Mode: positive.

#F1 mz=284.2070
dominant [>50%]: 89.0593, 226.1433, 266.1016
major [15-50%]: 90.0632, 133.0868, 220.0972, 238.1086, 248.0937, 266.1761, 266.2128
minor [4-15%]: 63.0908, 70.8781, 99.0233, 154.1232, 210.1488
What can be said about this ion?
The ion is C12H30NO6+. This scan alone may not settle the call. Observed at 80 s.

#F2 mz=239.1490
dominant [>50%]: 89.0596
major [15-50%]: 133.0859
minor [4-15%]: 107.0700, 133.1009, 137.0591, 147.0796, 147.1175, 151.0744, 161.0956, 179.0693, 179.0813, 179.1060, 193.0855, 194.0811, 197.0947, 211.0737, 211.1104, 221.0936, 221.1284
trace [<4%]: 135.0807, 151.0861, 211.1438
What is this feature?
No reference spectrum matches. Candidate ion formulas, none certain: C10H23O6+ 0.47. Small ions: 133.0859 C6H13O3+, 107.0700 C4H11O3+, 89.0596 C4H9O2+. Commonly read as 133.0859 (polyethylene glycol unit), 89.0596 (polyethylene glycol unit), though other structures fit. Observed at 79 s.

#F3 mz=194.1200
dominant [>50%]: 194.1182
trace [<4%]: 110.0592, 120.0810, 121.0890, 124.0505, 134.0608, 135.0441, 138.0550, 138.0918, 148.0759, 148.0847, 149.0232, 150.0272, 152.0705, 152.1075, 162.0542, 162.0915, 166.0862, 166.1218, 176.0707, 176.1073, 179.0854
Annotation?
C11H16NO2+; most likely C11H15NO2 as [M+H]+. No structure assigned. Estimated probability 0.82. Observed at 80 s.
Peak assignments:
110.0592: C6H8NO+ loss of C5H8O
120.0810: C8H10N+ loss of C3H6O2
121.0890: C8H11N+•
134.0608: C8H8NO+ loss of C3H8O
135.0441: C8H7O2+ loss of C3H9N
138.0550: C7H8NO2+ loss of C4H8
138.0918: C8H12NO+ loss of C3H4O
148.0759: C9H10NO+ loss of C2H6O
152.0705: C8H10NO2+ loss of C3H6
152.1075: C9H14NO+ loss of C2H2O
162.0915: C10H12NO+ loss of CH4O
166.0862: C9H12NO2+ loss of C2H4
166.1218: C10H16NO+ loss of CO
176.1073: C11H14NO+ loss of H2O
194.1182: C11H16NO2+ (precursor)

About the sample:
Source given for the study: environmental samples
Acquired on: Q Exactive
Preparation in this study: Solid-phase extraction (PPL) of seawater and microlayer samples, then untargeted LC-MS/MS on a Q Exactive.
Extract: solid-phase extraction (PPL)
Material: total organic matter
Setting: seaspray mesocosm
Title: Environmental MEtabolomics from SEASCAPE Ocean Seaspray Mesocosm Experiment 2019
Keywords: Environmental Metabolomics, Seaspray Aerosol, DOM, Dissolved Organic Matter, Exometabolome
